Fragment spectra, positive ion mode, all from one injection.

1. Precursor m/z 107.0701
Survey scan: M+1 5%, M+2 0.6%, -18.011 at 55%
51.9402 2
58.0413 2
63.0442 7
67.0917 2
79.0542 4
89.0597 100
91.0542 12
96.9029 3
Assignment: [M+H]+ of C4H10O3, probably Diethylene glycol, OCCOCCO. Likely class: Organooxygen compounds. Observed at 1505 s.
Peaks:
  63.0442: C2H7O2+ loss of C2H4O
  89.0597: C4H9O2+ loss of H2O
Chance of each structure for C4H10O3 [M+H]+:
  0.71 Diethylene glycol, OCCOCCO
  0.29 other

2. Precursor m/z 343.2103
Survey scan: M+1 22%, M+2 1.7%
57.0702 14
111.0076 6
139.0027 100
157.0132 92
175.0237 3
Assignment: [M+H]+ of C18H30O6; a weak lead is tributyl (Z)-prop-1-ene-1,2,3-tricarboxylate, CCCCOC(=O)C=C(CC(=O)OCCCC)C(=O)OCCCC or something close to it. Likely class: Carboxylic acids and derivatives. Observed at 1495 s.
Peaks:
  57.0702: C4H9+
  111.0076: C5H3O3+
  157.0132: C6H5O5+ loss of C12H26O

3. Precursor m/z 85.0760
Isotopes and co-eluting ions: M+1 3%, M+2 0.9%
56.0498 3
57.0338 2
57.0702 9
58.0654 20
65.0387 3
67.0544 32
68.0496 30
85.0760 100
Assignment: Likely formula C4H8N2 ([M+H]+, ion C4H9N2+). Observed at 1501 s.
Peaks:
  56.0498: C3H6N+ loss of CH3N
  58.0654: C3H8N+ loss of HCN
  68.0496: C4H6N+ loss of NH3
  85.0760: C4H9N2+ precursor
Chance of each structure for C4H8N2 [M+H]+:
  0.11 4-aminobutanenitrile, N#CCCCN
  0.89 other

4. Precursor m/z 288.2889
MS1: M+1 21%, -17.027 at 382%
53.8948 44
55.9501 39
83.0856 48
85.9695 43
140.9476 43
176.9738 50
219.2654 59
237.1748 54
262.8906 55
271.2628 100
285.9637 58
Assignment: Composition C17H38NO2+; not identified further. Some main peaks are unassigned, so the spectrum may be mixed. Observed at 1502 s.

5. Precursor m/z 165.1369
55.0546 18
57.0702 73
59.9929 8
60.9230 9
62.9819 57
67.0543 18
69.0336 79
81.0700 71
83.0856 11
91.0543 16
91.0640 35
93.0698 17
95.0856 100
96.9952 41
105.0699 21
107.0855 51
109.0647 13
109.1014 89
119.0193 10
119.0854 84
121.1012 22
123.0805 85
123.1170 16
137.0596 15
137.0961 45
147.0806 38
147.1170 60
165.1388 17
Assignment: Low-mass fragments fit 123.1170 C9H15+, 121.1012 C9H13+, 119.0854 C9H11+, 109.1014 C8H13+, 107.0855 C8H11+, 105.0699 C8H9+, 95.0856 C7H11+, 93.0698 C7H9+, 91.0543 C7H7+, 83.0856 C6H11+, 81.0700 C6H9+, 67.0543 C5H7+, 57.0702 C4H9+, 55.0546 C4H7+. Formula: undetermined. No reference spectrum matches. The spectrum may be mixed. Observed at 1509 s.

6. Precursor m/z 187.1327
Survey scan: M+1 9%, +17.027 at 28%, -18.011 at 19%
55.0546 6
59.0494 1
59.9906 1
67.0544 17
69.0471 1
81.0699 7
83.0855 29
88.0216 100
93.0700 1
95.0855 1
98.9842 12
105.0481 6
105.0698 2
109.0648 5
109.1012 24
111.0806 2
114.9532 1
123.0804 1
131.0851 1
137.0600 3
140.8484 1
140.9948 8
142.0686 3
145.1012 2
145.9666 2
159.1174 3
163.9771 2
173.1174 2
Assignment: Ion formula probably C10H19O3+. Observed at 1509 s.

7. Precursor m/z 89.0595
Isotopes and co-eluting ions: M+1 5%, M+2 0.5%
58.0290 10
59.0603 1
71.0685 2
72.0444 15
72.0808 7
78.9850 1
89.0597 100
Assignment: Composition C4H9O2+; not identified further. Another ion of the same compound would help confirm this. Observed at 1503 s.

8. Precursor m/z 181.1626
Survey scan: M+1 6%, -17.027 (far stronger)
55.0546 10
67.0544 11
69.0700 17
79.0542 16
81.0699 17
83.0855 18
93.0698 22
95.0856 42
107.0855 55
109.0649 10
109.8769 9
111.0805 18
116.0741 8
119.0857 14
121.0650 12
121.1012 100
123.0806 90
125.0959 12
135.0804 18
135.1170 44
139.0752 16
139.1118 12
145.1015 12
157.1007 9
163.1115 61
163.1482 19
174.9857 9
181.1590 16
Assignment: Formula: undetermined. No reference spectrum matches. Observed at 1509 s.

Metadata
Species: Mus musculus
Acquired on: Thermo Exactive Plus Orbitrap
Time: 9 h
Genotype: wild type
Treatment: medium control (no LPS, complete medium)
Method: HILIC, positive mode
Material: bone marrow-derived macrophages
Sample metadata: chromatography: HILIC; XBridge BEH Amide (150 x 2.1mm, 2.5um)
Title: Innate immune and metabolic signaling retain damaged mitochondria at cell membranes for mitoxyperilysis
